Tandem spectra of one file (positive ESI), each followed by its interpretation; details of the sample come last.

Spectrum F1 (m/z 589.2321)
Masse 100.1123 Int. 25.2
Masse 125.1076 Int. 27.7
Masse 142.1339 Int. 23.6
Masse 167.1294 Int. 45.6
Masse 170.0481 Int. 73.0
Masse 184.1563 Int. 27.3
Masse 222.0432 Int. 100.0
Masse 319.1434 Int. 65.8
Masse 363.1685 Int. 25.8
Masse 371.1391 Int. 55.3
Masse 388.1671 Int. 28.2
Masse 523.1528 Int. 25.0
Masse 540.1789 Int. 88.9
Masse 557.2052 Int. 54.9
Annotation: Mass differences fit CH4O to 557.2052. By mass alone: 142.1339 C7H16N3+, 125.1076 C7H13N2+, 100.1123 C6H14N+. No formula scored well. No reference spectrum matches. Eluted at 192 s.

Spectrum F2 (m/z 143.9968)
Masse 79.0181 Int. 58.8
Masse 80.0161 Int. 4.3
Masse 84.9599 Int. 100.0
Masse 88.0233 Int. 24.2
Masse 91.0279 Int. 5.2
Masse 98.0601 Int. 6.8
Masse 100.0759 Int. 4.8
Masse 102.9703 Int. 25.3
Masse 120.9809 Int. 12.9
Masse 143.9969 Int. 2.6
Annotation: Reads as calcium adduct ion (CaC3H6NO3+). Eluted at 199 s.

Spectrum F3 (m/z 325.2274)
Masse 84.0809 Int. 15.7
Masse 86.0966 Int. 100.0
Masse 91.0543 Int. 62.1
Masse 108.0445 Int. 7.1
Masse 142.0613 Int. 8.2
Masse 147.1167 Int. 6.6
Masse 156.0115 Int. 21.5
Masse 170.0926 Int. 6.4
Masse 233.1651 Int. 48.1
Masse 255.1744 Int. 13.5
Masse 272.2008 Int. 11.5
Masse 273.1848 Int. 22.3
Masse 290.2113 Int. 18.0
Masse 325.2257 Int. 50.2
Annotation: [M]+ of C21H29N2O, probably Denatonium, CC[N+](CC)(CC(=O)Nc1c(C)cccc1C)Cc1ccccc1. Eluted at 194 s.
Ranked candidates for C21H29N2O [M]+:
  Denatonium, CC[N+](CC)(CC(=O)Nc1c(C)cccc1C)Cc1ccccc1 (82%)
  none of these (18%)

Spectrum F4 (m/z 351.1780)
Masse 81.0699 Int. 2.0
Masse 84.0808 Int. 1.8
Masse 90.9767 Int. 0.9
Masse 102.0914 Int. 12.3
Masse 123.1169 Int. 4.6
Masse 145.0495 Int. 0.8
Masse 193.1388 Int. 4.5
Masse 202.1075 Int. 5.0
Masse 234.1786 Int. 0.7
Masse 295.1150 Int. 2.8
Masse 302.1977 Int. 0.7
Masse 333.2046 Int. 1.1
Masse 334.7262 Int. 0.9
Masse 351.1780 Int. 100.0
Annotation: Mass differences fit C4H8 to 295.1150. By mass alone: 123.1169 C9H15+, 102.0914 C5H12NO+, 81.0699 C6H9+. No formula scored well. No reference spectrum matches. Eluted at 224 s.

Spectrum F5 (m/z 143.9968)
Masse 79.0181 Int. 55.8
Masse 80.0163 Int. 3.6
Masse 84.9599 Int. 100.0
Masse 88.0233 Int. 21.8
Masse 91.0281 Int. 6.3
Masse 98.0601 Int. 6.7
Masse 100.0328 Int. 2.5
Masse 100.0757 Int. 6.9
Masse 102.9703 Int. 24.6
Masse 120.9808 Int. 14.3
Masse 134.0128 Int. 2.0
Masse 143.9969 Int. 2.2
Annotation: Reads as calcium adduct ion (CaC3H6NO3+). Eluted at 222 s.

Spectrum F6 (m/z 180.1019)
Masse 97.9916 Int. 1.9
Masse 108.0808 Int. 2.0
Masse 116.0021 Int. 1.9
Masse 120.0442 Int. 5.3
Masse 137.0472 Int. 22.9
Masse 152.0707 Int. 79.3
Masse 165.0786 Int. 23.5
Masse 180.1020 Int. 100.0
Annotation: Mass differences fit C2H4 to 152.0707. Tentatively ethyl 4-(methylamino)benzoate, CCOC(=O)c1ccc(NC)cc1 (C10H13NO2, [M+H]+). Class: Benzene and substituted derivatives. Eluted at 220 s.
Ranked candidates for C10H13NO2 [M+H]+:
  ethyl 4-(methylamino)benzoate, CCOC(=O)c1ccc(NC)cc1 (54%)
  none of these (46%)

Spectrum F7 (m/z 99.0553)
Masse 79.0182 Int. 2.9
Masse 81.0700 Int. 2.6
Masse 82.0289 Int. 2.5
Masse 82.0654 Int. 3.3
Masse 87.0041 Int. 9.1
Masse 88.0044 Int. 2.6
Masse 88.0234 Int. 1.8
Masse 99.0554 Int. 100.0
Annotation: Mass differences fit NH3 to 82.0289. Likely formula C4H6N2O ([M+H]+, ion C4H7N2O+). Eluted at 211 s.

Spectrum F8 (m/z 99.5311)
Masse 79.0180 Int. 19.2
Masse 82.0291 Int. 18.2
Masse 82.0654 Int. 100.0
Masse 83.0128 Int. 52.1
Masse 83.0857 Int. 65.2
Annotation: No formula scored well. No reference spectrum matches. Eluted at 213 s.

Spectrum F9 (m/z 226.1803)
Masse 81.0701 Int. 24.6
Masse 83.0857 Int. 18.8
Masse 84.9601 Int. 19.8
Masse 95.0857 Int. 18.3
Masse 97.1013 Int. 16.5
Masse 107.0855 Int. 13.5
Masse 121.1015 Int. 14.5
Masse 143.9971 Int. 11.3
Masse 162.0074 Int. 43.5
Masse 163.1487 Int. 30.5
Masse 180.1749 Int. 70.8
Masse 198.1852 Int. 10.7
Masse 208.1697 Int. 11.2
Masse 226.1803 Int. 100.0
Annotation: Mass differences fit H2O to 208.1697, CO to 198.1852, CH2O2 to 180.1749. Ion formula probably C13H24NO2+. Eluted at 206 s.

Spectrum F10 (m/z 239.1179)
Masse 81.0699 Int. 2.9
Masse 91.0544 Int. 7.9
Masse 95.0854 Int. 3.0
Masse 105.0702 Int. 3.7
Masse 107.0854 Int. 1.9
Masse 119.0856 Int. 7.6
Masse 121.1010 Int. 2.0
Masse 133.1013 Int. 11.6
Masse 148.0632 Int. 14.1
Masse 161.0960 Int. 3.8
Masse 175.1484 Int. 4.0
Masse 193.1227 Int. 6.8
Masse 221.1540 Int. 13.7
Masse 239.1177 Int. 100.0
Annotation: Likely formula C15H14N2O ([M+H]+, ion C15H15N2O+). Eluted at 215 s.

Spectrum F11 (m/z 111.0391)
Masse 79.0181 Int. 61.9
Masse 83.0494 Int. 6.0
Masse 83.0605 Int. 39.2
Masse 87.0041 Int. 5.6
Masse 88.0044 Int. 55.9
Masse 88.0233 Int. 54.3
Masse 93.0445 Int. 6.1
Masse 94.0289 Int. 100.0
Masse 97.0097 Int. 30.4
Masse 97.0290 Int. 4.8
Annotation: No formula scored well. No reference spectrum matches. Eluted at 189 s.

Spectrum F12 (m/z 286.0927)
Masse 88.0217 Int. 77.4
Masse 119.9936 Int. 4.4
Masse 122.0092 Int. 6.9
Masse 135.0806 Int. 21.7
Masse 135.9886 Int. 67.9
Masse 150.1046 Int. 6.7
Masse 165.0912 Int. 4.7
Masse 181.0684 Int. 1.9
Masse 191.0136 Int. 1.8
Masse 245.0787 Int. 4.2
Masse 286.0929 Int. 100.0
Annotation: Tentative formulas, best first: C13H20NO2S2+ (83% of fragment height). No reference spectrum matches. Eluted at 217 s.

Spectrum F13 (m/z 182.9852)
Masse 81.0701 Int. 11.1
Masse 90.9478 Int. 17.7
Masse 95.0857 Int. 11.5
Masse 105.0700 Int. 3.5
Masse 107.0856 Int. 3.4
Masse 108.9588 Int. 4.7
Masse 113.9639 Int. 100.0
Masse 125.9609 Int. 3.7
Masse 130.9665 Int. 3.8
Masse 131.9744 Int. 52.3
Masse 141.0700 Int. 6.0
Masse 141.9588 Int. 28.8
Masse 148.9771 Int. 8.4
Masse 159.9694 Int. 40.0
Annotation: Reads as inorganic or metal-containing ion. Eluted at 201 s.

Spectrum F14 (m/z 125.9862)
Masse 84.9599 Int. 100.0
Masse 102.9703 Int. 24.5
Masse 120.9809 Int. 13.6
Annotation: Reads as calcium adduct ion (CaC3H4NO2+). Eluted at 197 s.

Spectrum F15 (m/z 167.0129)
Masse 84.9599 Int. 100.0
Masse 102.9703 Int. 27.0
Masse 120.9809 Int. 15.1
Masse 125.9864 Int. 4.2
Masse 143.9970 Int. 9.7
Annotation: Reads as inorganic or metal-containing ion. Eluted at 202 s.

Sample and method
Organism or sample type: Homo sapiens
Acquired on: Q Exactive
Run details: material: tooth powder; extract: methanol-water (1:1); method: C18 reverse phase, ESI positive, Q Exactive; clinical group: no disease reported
Project: phase2 1000 teeth
